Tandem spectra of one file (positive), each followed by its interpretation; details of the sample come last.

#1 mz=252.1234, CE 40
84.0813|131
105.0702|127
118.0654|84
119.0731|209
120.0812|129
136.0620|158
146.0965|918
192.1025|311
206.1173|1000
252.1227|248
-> Likely formula C13H17NO4 ([M+H]+, ion C13H18NO4+). (p = 0.95). Eluted at 2.6 min.
Peak assignments: 84.0813 C5H10N+; 105.0702 C8H9+; 118.0654 C8H8N+; 119.0731 C8H9N+•; 120.0812 C8H10N+; 146.0965 C10H12N+; 192.1025 C11H14NO2+ (loss of C2H4O2); 252.1227 C13H18NO4+ (precursor)
Possible structures for C13H17NO4 [M+H]+ (probability): COC(=O)C(C)NC(Cc1ccccc1)C(=O)O (in silico) (0.10); 1-methyl hydrogen 3-phenyl-2(s),2'(s)-iminodipropionate, COC(=O)C(Cc1ccccc1)NC(C)C(=O)O (0.08); CC(CC(=O)O)NC(Cc1ccccc1)C(=O)O (in silico) (0.04); something else (0.78)

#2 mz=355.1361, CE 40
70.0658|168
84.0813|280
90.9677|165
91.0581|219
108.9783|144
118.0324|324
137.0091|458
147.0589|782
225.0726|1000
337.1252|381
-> Candidate ion formulas, none certain: C13H27N2O5S2+ (score 0.73, explains 93%). If right, neutral C13H26N2O5S2, [M+H]+. Under C13H27N2O5S2+: assigned ions: 337.1252 C13H25N2O4S2+, 225.0726 C7H17N2O2S2+, 147.0589 C5H11N2OS+, 137.0091 C4H9OS2+, 118.0324 C4H8NOS+, 108.9783 C2H5OS2+, 91.0581 C4H11S+, 90.9677 C2H3S2+, 84.0813 C5H10N+, 70.0658 C4H8N+. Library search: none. Eluted at 2.6 min.

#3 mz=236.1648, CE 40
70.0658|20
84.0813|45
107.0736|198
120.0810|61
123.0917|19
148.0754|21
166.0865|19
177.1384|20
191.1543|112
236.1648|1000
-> Likely formula C14H21NO2 ([M+H]+, ion C14H22NO2+). (p = 0.71). Eluted at 2.6 min.
Peak assignments: 70.0658 C4H8N+; 84.0813 C5H10N+; 107.0736 C7H9N+•; 120.0810 C8H10N+; 148.0754 C9H10NO+ (loss of C5H12O); 166.0865 C9H12NO2+ (loss of C5H10); 236.1648 C14H22NO2+ (precursor)
Possible structures for C14H21NO2 [M+H]+ (probability): Padimate A, CCCCCOC(=O)c1ccc(N(C)C)cc1 (0.11); something else (0.89)

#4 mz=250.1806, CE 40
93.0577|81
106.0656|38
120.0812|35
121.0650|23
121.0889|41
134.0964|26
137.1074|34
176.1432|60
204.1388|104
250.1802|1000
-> Ion formula probably C15H24NO2+. (p = 0.53). Eluted at 2.8 min.
Peak assignments: 93.0577 C6H7N+•; 106.0656 C7H8N+; 120.0812 C8H10N+; 121.0650 C8H9O+; 121.0889 C8H11N+•; 134.0964 C9H12N+; 176.1432 C12H18N+ (loss of C3H6O2); 204.1388 C13H18NO+ (loss of C2H6O); 250.1802 C15H24NO2+ (precursor)

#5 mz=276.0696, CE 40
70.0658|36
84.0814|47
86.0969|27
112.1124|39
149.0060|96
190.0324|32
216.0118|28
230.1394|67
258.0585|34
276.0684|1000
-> Low-mass fragments fit 70.0658 C4H8N+. Often a marker: 70.0658 (proline immonium); isomers are possible. No formula scored well. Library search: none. Eluted at 2.2 min.

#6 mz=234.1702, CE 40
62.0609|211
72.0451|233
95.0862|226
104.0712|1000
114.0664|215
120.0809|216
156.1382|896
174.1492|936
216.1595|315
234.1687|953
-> Precursor loses H2O to 216.1595, C2H4O2 to 174.1492. Candidate ion formulas, none certain: C11H24NO4+ (score 0.95, explains 88%). Under C11H24NO4+: fragment formulas: 216.1595 C11H22NO3+, 174.1492 C9H20NO2+, 156.1382 C9H18NO+, 120.0809 C8H10N+, 104.0712 C4H10NO2+, 95.0862 C7H11+, 72.0451 C3H6NO+, 62.0609 C2H8NO+. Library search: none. The spectrum may be mixed. Eluted at 2.6 min.

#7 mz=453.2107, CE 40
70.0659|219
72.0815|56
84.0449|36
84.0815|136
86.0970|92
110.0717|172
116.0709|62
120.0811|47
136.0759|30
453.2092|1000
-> Low-mass fragments fit 120.0811 C8H10N+, 116.0709 C5H10NO2+, 110.0717 C5H8N3+, 86.0970 C5H12N+, 84.0815 C5H10N+, 84.0449 C4H6NO+, 72.0815 C4H10N+, 70.0659 C4H8N+. Often a marker: 120.0811 (phenylalanine immonium), 110.0717 (histidine immonium), 86.0970 (leucine or isoleucine immonium); isomers are possible. No formula scored well. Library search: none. Eluted at 2.7 min.

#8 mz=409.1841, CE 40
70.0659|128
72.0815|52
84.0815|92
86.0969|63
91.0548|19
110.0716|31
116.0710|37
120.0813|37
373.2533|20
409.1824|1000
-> Low-mass fragments fit 120.0813 C8H10N+, 116.0710 C5H10NO2+, 110.0716 C5H8N3+, 91.0548 C7H7+, 86.0969 C5H12N+, 84.0815 C5H10N+, 72.0815 C4H10N+, 70.0659 C4H8N+. Often a marker: 120.0813 (phenylalanine immonium), 110.0716 (histidine immonium), 91.0548 (benzyl or tropylium); isomers are possible. No formula scored well. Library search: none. Eluted at 2.6 min.

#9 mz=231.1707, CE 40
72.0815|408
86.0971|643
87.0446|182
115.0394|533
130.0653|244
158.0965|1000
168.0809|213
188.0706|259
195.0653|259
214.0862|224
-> The ion is C11H23N2O3+. A better scan would help confirm this. Some main peaks are unassigned, so the spectrum may be mixed. The spectrum may be mixed. Eluted at 2.7 min.

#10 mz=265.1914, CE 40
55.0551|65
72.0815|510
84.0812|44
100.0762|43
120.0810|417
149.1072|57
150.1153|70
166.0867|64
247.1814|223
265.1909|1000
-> Ion formula probably C15H25N2O2+. (p = 0.89) The spectrum may be mixed. Eluted at 3.0 min.
Peak assignments: 55.0551 C4H7+; 72.0815 C4H10N+; 84.0812 C5H10N+; 100.0762 C5H10NO+; 120.0810 C8H10N+; 149.1072 C9H13N2+; 150.1153 C9H14N2+•; 166.0867 C9H12NO2+ (loss of C6H13N); 247.1814 C15H23N2O+ (loss of H2O); 265.1909 C15H25N2O2+ (precursor)

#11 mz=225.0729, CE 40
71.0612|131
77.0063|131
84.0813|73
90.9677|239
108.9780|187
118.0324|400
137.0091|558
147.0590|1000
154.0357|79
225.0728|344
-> Candidate ion formulas, none certain: C7H17N2O2S2+ (score 0.90, explains 82%). If right, neutral C7H16N2O2S2, [M+H]+. Under C7H17N2O2S2+: fragment formulas: 154.0357 C4H12NOS2+, 147.0590 C5H11N2OS+, 137.0091 C4H9OS2+, 118.0324 C4H8NOS+, 108.9780 C2H5OS2+, 90.9677 C2H3S2+, 84.0813 C5H10N+, 77.0063 C2H5OS+, 71.0612 C3H7N2+. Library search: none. Eluted at 2.6 min.

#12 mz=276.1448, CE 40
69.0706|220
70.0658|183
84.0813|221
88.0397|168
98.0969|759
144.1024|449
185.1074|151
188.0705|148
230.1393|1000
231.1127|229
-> Likely formula C12H21NO6 ([M+H]+, ion C12H22NO6+). A better scan would help confirm this. (p = 0.92). Eluted at 2.4 min.
Peak assignments: 69.0706 C5H9+; 70.0658 C4H8N+; 84.0813 C5H10N+; 88.0397 C3H6NO2+; 98.0969 C6H12N+; 144.1024 C7H14NO2+; 188.0705 C11H10NO2+ (loss of CH12O4); 230.1393 C11H20NO4+ (loss of CH2O2)

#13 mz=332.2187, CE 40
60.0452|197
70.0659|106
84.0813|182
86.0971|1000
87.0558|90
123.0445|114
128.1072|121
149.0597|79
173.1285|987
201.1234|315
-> Tentatively Ser-Ile-Leu, CCC(C)C(NC(=O)C(N)CO)C(=O)NC(CC(C)C)C(=O)O or a related isomer (C15H29N3O5, [M+H]+). (p = 0.51). Eluted at 2.7 min.
Peak assignments: 60.0452 C2H6NO+; 70.0659 C4H8N+; 84.0813 C5H10N+; 86.0971 C5H12N+; 87.0558 C3H7N2O+; 123.0445 C7H7O2+; 128.1072 C7H14NO+; 149.0597 C9H9O2+; 173.1285 C8H17N2O2+; 201.1234 C9H17N2O3+
Possible structures for C15H29N3O5 [M+H]+ (probability): Ser-Ile-Ile, CCC(C)C(NC(=O)C(NC(=O)C(N)CO)C(C)CC)C(=O)O (0.16); Ser-Ile-Leu, CCC(C)C(NC(=O)C(N)CO)C(=O)NC(CC(C)C)C(=O)O (0.10); Ser-Leu-Leu, CC(C)CC(NC(=O)C(CC(C)C)NC(=O)C(N)CO)C(=O)O (0.04); Ser-Leu-Ile, CCC(C)C(NC(=O)C(CC(C)C)NC(=O)C(N)CO)C(=O)O (0.04); something else (0.66)

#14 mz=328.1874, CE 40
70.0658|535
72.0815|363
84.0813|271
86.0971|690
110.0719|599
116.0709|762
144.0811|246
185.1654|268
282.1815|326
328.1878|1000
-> Ion formula probably C15H26N3O5+. This spectrum alone may not be enough to confirm it. (p = 0.65). Eluted at 2.4 min.
Peak assignments: 70.0658 C4H8N+; 72.0815 C4H10N+; 84.0813 C5H10N+; 86.0971 C5H12N+; 110.0719 C5H8N3+; 116.0709 C5H10NO2+; 144.0811 C10H10N+; 185.1654 C10H21N2O+; 282.1815 C14H24N3O3+ (loss of CH2O2); 328.1878 C15H26N3O5+ (precursor)
Possible structures for C15H25N3O5 [M+H]+ (probability): CC(C)C(NC(=O)C1CC(O)CN1C(=O)C1CCCN1)C(=O)O (in silico) (0.11); something else (0.89)

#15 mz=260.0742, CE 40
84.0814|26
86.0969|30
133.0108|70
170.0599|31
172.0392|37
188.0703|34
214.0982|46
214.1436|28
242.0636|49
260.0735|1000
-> Precursor loses H2O to 242.0636. No formula scored well. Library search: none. Eluted at 2.5 min.

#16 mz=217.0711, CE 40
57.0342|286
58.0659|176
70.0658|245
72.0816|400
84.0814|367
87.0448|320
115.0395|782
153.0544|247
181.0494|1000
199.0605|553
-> Precursor loses H2O to 199.0605, 2 H2O to 181.0494, CH2O2 + H2O to 153.0544. Low-mass fragments fit 115.0395 C5H7O3+, 87.0448 C4H7O2+, 70.0658 C4H8N+, 58.0659 C3H8N+, 57.0342 C3H5O+. Often a marker: 70.0658 (proline immonium); isomers are possible. No formula scored well. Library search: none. Eluted at 2.4 min.

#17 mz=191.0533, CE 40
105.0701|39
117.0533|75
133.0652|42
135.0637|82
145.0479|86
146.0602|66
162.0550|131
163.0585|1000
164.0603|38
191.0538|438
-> The ion is C10H8NO3+. What was isolated is the M+1 isotope of that ion. The spectrum may be mixed. Eluted at 2.6 min.

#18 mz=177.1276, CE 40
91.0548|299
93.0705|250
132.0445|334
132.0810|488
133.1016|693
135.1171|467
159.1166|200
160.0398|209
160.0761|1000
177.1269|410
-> The ion is C12H17O+. (p = 1.00). Eluted at 2.9 min.
Peak assignments: 91.0548 C7H7+ (loss of C5H10O); 93.0705 C7H9+ (loss of C5H8O); 133.1016 C10H13+ (loss of C2H4O); 135.1171 C10H15+ (loss of C2H2O); 159.1166 C12H15+ (loss of H2O); 177.1269 C12H17O+ (precursor)

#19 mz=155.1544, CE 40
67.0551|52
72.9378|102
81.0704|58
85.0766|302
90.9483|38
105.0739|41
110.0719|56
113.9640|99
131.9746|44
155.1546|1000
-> Ion formula probably C9H19N2+. This spectrum alone may not be enough to confirm it. (p = 0.83). Eluted at 2.6 min.
Peak assignments: 67.0551 C5H7+ (loss of C4H12N2); 81.0704 C6H9+ (loss of C3H10N2); 85.0766 C4H9N2+ (loss of C5H10); 155.1546 C9H19N2+ (precursor)

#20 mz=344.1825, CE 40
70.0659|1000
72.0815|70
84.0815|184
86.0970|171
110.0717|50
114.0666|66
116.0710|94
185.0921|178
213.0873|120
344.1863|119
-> Tentatively Asp-Pro-Ile, CCC(C)C(NC(=O)C1CCCN1C(=O)C(N)CC(=O)O)C(=O)O or a related isomer (C15H25N3O6, [M+H]+). (p = 0.51). Eluted at 2.4 min.
Peak assignments: 70.0659 C4H8N+; 72.0815 C4H10N+; 84.0815 C5H10N+; 86.0970 C5H12N+; 110.0717 C5H8N3+; 114.0666 C4H8N3O+; 116.0710 C5H10NO2+; 185.0921 C8H13N2O3+; 213.0873 C9H13N2O4+; 344.1863 C15H26N3O6+ (precursor)
Possible structures for C15H25N3O6 [M+H]+ (probability): Asp-Pro-Ile, CCC(C)C(NC(=O)C1CCCN1C(=O)C(N)CC(=O)O)C(=O)O (0.25); Asp-Pro-Leu, CC(C)CC(NC(=O)C1CCCN1C(=O)C(N)CC(=O)O)C(=O)O (0.05); Asp-Ile-Pro, CCC(C)C(NC(=O)C(N)CC(=O)O)C(=O)N1CCCC1C(=O)O (0.04); Pro-Asp-Ile, CCC(C)C(NC(=O)C(CC(=O)O)NC(=O)C1CCCN1)C(=O)O (0.03); something else (0.63)

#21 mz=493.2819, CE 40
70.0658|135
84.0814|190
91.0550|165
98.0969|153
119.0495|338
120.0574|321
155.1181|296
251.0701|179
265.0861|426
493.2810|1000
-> Likely formula C28H36N4O4 ([M+H]+, ion C28H37N4O4+). (p = 0.77). Eluted at 2.7 min.
Peak assignments: 70.0658 C4H8N+; 84.0814 C5H10N+; 91.0550 C7H7+; 98.0969 C6H12N+; 119.0495 C8H7O+; 120.0574 C8H8O+•; 155.1181 C8H15N2O+; 265.0861 C17H13O3+; 493.2810 C28H37N4O4+ (precursor)
Possible structures for C28H36N4O4 [M+H]+ (probability): O=C1C2c3cc(ccc3OC2c2ccc(O)cc2)C2CC(O)=NCCCN1CCCCNCCCN2 (0.24); O=C1CC2NCCCNCCCCN(CCCN1)C(=O)C=Cc1ccc(O)c(c1)Oc1ccc2cc1 (0.20); O=C1CC2NCCCNCCCCN(CCCN1)C(=O)C1c3c(cccc32)OC1c1ccc(O)cc1 (0.06); O=C1CC2NCCCCNCCCN(CCCN1)C(=O)C1c3cc2ccc3OC1c1ccc(O)cc1 (0.03); something else (0.47)

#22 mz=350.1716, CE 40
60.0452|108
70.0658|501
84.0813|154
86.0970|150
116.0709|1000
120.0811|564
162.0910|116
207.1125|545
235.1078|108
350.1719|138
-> Likely Ser-Phe-Pro, NC(CO)C(=O)NC(Cc1ccccc1)C(=O)N1CCCC1C(=O)O or a close isomer (C17H23N3O5, [M+H]+). Likely class: Carboxylic acids and derivatives. (p = 0.73). Eluted at 2.6 min.
Peak assignments: 60.0452 C2H6NO+; 70.0658 C4H8N+; 84.0813 C5H10N+; 86.0970 C5H12N+; 116.0709 C5H10NO2+; 120.0811 C8H10N+; 162.0910 C10H12NO+; 235.1078 C12H15N2O3+; 350.1719 C17H24N3O5+ (precursor)
Possible structures for C17H23N3O5 [M+H]+ (probability): Ser-Phe-Pro, NC(CO)C(=O)NC(Cc1ccccc1)C(=O)N1CCCC1C(=O)O (0.73); something else (0.27)

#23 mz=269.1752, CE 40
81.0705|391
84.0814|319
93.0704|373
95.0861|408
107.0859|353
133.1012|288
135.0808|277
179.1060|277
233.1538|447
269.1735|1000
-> Precursor loses 2 H2O to 233.1538. Low-mass fragments fit 133.1012 C10H13+, 107.0859 C8H11+, 95.0861 C7H11+, 93.0704 C7H9+, 84.0814 C5H10N+, 81.0705 C6H9+. Often a marker: 84.0814 (lysine or pipecolate immonium); isomers are possible. No formula scored well. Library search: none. Eluted at 2.7 min.

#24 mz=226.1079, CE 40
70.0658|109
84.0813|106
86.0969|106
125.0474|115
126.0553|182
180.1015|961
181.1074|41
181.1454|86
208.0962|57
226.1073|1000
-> Likely formula C11H15NO4 ([M+H]+, ion C11H16NO4+). Eluted at 2.3 min.

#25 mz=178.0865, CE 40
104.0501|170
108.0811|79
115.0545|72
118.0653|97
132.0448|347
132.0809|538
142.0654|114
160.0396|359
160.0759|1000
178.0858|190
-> Likely formula C10H11NO2 ([M+H]+, ion C10H12NO2+). (p = 0.86). Eluted at 2.8 min.
Peak assignments: 104.0501 C7H6N+ (loss of C3H6O2); 108.0811 C7H10N+ (loss of C3H2O2); 115.0545 C9H7+ (loss of CH5NO2); 118.0653 C8H8N+ (loss of C2H4O2); 132.0448 C8H6NO+ (loss of C2H6O); 132.0809 C9H10N+ (loss of CH2O2); 142.0654 C10H8N+ (loss of 2 H2O); 160.0759 C10H10NO+ (loss of H2O); 178.0858 C10H12NO2+ (precursor)
Possible structures for C10H11NO2 [M+H]+ (probability): 3-(2-hydroxyethyl)-1,3-dihydroindol-2-one, O=C1Nc2ccccc2C1CCO (0.09); 3-hydroxy-1,3,4,5-tetrahydro-1-benzazepin-2-one, O=C1Nc2ccccc2CCC1O (0.08); 3a-Hydroxyfuroindoline, OC12CCOC1Nc1ccccc12 (0.04); CC1c2ccccc2NC(=O)C1O (in silico) (0.03); something else (0.76)

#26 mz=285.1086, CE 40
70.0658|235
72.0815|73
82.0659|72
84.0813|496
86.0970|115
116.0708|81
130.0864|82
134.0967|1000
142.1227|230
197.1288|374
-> Candidate ion formulas, none certain: C12H17N2O6+ (score 0.95, explains 94%). If right, neutral C12H16N2O6, [M+H]+. Under C12H17N2O6+: assigned ions: 197.1288 C10H17N2O2+, 134.0967 C9H12N+, 130.0864 C6H12NO2+, 116.0708 C5H10NO2+, 86.0970 C5H12N+, 84.0813 C5H10N+, 82.0659 C5H8N+, 72.0815 C4H10N+, 70.0658 C4H8N+. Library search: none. The spectrum may be mixed. Eluted at 2.4 min.

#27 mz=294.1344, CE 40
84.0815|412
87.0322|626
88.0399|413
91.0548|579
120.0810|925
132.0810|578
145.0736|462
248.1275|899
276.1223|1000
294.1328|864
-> Precursor loses C6H10O5 to 132.0810, C8H13NO5 to 91.0548. Low-mass fragments fit 132.0810 C9H10N+, 120.0810 C8H10N+, 91.0548 C7H7+, 88.0399 C3H6NO2+, 84.0815 C5H10N+. Often a marker: 120.0810 (phenylalanine immonium), 91.0548 (benzyl or tropylium), 84.0815 (lysine or pipecolate immonium); isomers are possible. No formula scored well. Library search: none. The spectrum may be mixed. Eluted at 2.2 min.

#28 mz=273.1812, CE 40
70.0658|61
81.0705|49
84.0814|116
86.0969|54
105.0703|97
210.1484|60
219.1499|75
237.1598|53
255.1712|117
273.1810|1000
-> Ion formula probably C13H25N2O4+. This spectrum alone may not be enough to confirm it. (p = 0.78). Eluted at 2.5 min.
Peak assignments: 70.0658 C4H8N+; 81.0705 C6H9+; 84.0814 C5H10N+; 86.0969 C5H12N+; 105.0703 C8H9+; 219.1499 C13H19N2O+ (loss of 3 H2O); 237.1598 C13H21N2O2+ (loss of 2 H2O); 255.1712 C13H23N2O3+ (loss of H2O); 273.1810 C13H25N2O4+ (precursor)

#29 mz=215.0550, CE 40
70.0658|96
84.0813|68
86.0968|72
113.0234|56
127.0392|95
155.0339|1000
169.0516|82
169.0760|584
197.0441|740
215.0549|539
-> Ion formula probably C9H11O6+. This spectrum alone may not be enough to confirm it. Eluted at 2.5 min.

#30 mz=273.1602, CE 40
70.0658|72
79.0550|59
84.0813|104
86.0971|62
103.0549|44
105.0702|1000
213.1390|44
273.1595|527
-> Ion formula probably C16H21N2O2+. (p = 0.60). Eluted at 2.4 min.
Peak assignments: 70.0658 C4H8N+; 79.0550 C6H7+; 84.0813 C5H10N+; 86.0971 C5H12N+; 103.0549 C8H7+; 105.0702 C8H9+; 213.1390 C14H17N2+ (loss of C2H4O2); 273.1595 C16H21N2O2+ (precursor)

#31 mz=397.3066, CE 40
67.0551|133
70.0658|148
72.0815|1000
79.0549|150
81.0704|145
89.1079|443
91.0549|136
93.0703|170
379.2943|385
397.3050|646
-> Low-mass fragments fit 93.0703 C7H9+, 91.0549 C7H7+, 89.1079 C4H13N2+, 81.0704 C6H9+, 79.0549 C6H7+, 72.0815 C4H10N+, 70.0658 C4H8N+, 67.0551 C5H7+. No formula scored well. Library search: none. Eluted at 2.9 min.

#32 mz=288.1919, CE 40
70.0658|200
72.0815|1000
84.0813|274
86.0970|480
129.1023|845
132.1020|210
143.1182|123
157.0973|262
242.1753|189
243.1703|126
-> Likely formula C13H25N3O4 ([M+H]+, ion C13H26N3O4+). A better scan would help confirm this. (p = 0.93). Eluted at 2.5 min.
Peak assignments: 70.0658 C4H8N+; 72.0815 C4H10N+; 84.0813 C5H10N+; 86.0970 C5H12N+; 129.1023 C6H13N2O+; 132.1020 C6H14NO2+; 143.1182 C7H15N2O+; 157.0973 C7H13N2O2+; 243.1703 C12H23N2O3+ (loss of CH3NO)
Possible structures for C13H25N3O4 [M+H]+ (probability): Val-Gly-Ile, CCC(C)C(NC(=O)CNC(=O)C(N)C(C)C)C(=O)O (0.32); Val-Gly-Leu, CC(C)CC(NC(=O)CNC(=O)C(N)C(C)C)C(=O)O (0.08); something else (0.60)

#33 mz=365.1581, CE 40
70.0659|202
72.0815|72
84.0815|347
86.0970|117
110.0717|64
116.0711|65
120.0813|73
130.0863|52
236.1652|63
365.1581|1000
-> Low-mass fragments fit 120.0813 C8H10N+, 116.0711 C5H10NO2+, 110.0717 C5H8N3+, 86.0970 C5H12N+, 84.0815 C5H10N+, 72.0815 C4H10N+, 70.0659 C4H8N+. Often a marker: 120.0813 (phenylalanine immonium), 110.0717 (histidine immonium), 86.0970 (leucine or isoleucine immonium); isomers are possible. Candidate ion formulas, none certain: C13H26N4O6P+ (score 0.13, explains 93%). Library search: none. Eluted at 2.5 min.

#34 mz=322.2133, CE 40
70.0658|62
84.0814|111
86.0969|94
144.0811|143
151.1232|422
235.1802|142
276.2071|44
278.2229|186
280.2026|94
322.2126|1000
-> Ion formula probably C17H28N3O3+. (p = 0.77). Eluted at 2.3 min.
Peak assignments: 70.0658 C4H8N+; 84.0814 C5H10N+; 86.0969 C5H12N+; 144.0811 C10H10N+; 151.1232 C9H15N2+; 276.2071 C16H26N3O+ (loss of CH2O2); 278.2229 C16H28N3O+ (loss of CO2); 280.2026 C15H26N3O2+ (loss of C2H2O); 322.2126 C17H28N3O3+ (precursor)
Possible structures for C17H27N3O3 [M+H]+ (probability): CC(=O)NC(CCCCNCCCCc1cccnc1)C(=O)O (in silico) (0.16); something else (0.84)

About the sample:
Species: Mus musculus
MS platform: ABI Sciex 5600 TripleTOF
Treatment: ovariectomy plus saline injection
Material: Feces
Run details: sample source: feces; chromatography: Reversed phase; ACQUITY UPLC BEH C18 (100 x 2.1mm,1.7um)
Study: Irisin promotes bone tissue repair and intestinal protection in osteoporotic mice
